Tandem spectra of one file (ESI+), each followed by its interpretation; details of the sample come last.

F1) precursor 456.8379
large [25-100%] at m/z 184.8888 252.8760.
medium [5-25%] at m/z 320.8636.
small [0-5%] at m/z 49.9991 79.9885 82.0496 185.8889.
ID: Reads as inorganic or metal-containing ion. Retention time: 351 s.

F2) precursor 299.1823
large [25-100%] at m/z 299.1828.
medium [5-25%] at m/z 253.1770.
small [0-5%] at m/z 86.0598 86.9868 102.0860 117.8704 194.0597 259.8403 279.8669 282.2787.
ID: Neutral losses: CH2O2 to 253.1770. Retention time: 629 s.

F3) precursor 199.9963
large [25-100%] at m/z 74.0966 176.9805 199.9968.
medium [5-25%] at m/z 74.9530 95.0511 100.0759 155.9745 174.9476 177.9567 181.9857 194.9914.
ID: No annotation. Retention time: 16 s.

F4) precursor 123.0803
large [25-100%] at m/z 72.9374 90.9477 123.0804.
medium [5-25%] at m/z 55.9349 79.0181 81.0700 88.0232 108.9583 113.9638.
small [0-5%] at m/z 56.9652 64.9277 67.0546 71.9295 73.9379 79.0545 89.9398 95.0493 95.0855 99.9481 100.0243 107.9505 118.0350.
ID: Ion C8H11O+, likely [M+H]+ of C8H10O; structure open. Much of the strong signal is not assigned to this ion. Retention time: 136 s.

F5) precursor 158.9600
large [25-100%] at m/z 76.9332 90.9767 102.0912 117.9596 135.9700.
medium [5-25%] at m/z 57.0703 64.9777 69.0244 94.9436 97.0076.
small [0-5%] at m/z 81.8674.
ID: Reads as inorganic or metal-containing ion. Retention time: 155 s.

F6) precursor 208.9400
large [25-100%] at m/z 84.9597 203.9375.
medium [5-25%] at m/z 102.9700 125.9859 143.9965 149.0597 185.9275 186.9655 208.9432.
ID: Reads as inorganic or metal-containing ion. Retention time: 390 s.

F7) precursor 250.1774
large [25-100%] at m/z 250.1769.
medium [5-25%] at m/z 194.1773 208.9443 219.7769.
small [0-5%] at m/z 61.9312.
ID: The ion is C13H25NNaO2+. Another ion of the same compound would help confirm this. Retention time: 614 s.

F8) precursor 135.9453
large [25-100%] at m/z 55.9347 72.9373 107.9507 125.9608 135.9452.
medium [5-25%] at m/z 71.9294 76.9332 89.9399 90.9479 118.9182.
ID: Reads as inorganic or metal-containing ion. Retention time: 409 s.

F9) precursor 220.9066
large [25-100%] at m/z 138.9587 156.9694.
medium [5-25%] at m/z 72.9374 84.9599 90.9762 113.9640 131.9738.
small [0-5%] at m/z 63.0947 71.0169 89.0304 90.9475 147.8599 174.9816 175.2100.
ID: Reads as inorganic or metal-containing ion. Retention time: 389 s.

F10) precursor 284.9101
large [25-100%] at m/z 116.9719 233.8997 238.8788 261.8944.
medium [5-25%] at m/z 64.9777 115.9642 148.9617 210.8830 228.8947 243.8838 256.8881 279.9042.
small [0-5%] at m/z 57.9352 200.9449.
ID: Reads as inorganic or metal-containing ion. Retention time: 359 s.

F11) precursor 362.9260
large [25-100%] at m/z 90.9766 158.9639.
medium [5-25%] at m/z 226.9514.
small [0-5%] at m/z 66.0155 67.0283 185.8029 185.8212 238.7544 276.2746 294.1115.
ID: Likely salt cluster ion: C5H5O10Na6+. Retention time: 302 s.

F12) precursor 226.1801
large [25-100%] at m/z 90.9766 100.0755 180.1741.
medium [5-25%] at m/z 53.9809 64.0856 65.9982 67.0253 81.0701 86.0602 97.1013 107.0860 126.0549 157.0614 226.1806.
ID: The ion is C13H24NO2+. A better scan would help confirm this. Retention time: 133 s.

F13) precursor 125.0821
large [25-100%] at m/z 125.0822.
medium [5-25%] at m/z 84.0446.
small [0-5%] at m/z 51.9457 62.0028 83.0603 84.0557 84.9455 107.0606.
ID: Ion C5H9N4+, likely [M+H]+ of C5H8N4; structure open. Retention time: 284 s.

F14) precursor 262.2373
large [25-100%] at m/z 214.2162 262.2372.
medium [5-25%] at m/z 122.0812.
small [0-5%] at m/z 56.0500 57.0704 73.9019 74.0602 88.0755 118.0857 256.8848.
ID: Ion C14H32NO3+, likely [M+H]+ of C14H31NO3; structure open. Retention time: 613 s.
Chance of each structure for C14H31NO3 [M+H]+: N,N-bis(2-hydroxyethyl)decan-1-amine oxide, CCCCCCCCCC[N+]([O-])(CCO)CCO 60%; other 40%
Annotated peaks: 56.0500: C3H6N+; 57.0704: C4H9+; 74.0602: C3H8NO+ (C11H24O2 lost); 88.0755: C4H10NO+ (C10H22O2 lost); 118.0857: C5H12NO2+ (C9H20O lost); 122.0812: C4H12NO3+ (C10H20 lost); 214.2162: C13H28NO+ (CH4O2 lost); 262.2372: C14H32NO3+ (precursor)

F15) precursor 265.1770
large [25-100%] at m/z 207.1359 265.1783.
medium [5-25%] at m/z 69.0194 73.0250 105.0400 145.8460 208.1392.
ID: Tentative composition C14H26NaO3+. Retention time: 616 s.
Annotated peaks: 207.1359: C11H20NaO2+ (C3H6O lost); 265.1783: C14H26NaO3+ (precursor)

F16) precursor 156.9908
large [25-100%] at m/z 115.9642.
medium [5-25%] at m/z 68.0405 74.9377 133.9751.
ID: Likely nickel adduct ion: NiC4H7N2O+. Retention time: 238 s.

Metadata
Acquired on: Q Exactive
Method: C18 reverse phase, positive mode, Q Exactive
Run type: blank
Dataset: CMI - SEED - Cecum Metabolomics
